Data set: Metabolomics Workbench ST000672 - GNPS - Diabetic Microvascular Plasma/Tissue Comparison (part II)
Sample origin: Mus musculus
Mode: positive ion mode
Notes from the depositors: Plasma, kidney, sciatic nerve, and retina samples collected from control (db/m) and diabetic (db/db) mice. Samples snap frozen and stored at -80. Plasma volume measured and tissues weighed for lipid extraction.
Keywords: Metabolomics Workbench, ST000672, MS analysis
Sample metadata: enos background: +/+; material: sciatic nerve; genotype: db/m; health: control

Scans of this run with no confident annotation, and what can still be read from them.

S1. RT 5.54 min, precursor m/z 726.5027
"726.500","100" "C38H74NNaO8P+ (precursor)"
"667.424","17"
"543.434","14"
"521.452","5" "C31H62NaO4+"
"146.982","2" "C2H5NaO4P+"
"439.205","1"
"611.529","1"
Best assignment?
Ion formula C38H74NNaO8P+; adduct and structure open. Estimated probability 0.98.

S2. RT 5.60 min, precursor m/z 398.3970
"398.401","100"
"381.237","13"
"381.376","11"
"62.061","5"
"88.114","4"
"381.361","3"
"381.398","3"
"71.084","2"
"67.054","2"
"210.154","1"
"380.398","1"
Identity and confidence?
Ion formula probably C25H52NO2+.

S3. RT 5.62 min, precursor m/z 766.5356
"623.503","100"
"766.541","67" "C43H77NO8P+ (precursor)"
"577.518","58" "C37H69O4+ (loss of C6H8NO4P)"
"749.512","16" "C43H74O8P+ (loss of NH3)"
"625.517","8"
"184.073","4" "C5H15NO4P+"
"313.271","4"
"421.272","3"
"581.530","3"
"579.518","2"
"748.522","2"
"293.222","2"
"311.233","2"
"183.039","2"
"385.276","2"
"651.536","1"
"708.544","1"
"621.524","1"
"426.274","1"
"575.676","1"
"285.239","1"
"624.504","1"
What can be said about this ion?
Ion formula probably C43H77NO8P+. Estimated probability 0.65.

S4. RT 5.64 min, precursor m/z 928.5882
"651.532","100"
"911.558","16" "C49H84O13P+ (loss of NH3)"
"928.588","16" "C49H87NO13P+ (precursor)"
"341.306","1"
What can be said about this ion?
A weak lead: PI 40:6, C49H83O13P, [M+NH4]+. Estimated probability 0.58.

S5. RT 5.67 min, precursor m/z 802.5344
"802.536","100" "C44H78NNaO8P+ (precursor)"
"619.471","17"
"743.454","13"
"184.072","11"
"381.347","6"
"369.354","5" "C27H45+"
"575.493","4"
"784.653","4"
"404.388","3"
"742.442","3"
"715.439","3"
"687.623","3"
"617.529","2"
"730.522","2"
"597.486","2"
"640.631","2"
"785.461","2"
"146.981","2"
"687.652","2"
"676.535","2"
"416.402","2"
"799.972","1"
"784.586","1"
"399.359","1"
"368.333","1" "C26H42N+"
"785.429","1"
"759.423","1"
"710.588","1"
Annotation?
A weak lead: PC 36:5, C44H78NO8P, [M+Na]+. Estimated probability 0.59.

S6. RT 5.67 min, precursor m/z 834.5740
"834.578","100" "C44H84NO11S+ (precursor)"
"649.515","86" "C43H69O4+ (loss of CH15NO7S)"
"736.607","74" "C44H82NO7+ (loss of H2O4S)"
"754.617","20" "C44H84NO8+ (loss of SO3)"
"574.558","11" "C38H72NO2+"
"556.544","11" "C38H70NO+"
"262.252","8" "C18H32N+"
"184.073","8"
"692.541","3"
"280.265","3"
"776.582","3"
"592.574","3"
"592.551","2"
"262.050","2"
"427.375","2"
"544.550","2"
"737.535","2"
"391.278","1"
"264.264","1"
"208.001","1"
"442.322","1"
"574.528","1"
"574.597","1"
"776.635","1"
"339.297","1"
"752.502","1"
"185.127","1"
"506.282","1"
Best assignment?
Probably SHexCer 38:2;O2, C44H83NO11S, as [M+H]+. Estimated probability 0.75.

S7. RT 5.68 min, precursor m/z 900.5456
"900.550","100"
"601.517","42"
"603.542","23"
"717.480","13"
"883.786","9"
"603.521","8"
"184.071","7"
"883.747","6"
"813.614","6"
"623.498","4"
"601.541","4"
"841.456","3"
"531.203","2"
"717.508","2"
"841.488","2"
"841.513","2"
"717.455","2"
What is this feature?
Probably PC 44:12, C52H80NO8P, as [M+Na]+. This ion alone may not settle the call. Estimated probability 0.77.

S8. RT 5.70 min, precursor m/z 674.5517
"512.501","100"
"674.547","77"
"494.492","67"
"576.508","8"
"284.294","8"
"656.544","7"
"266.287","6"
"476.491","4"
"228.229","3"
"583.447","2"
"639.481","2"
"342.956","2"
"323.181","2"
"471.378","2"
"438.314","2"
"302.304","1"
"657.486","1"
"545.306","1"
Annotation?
Mass differences fit C6H10O5 to 512.501, C6H12O6 to 494.492.
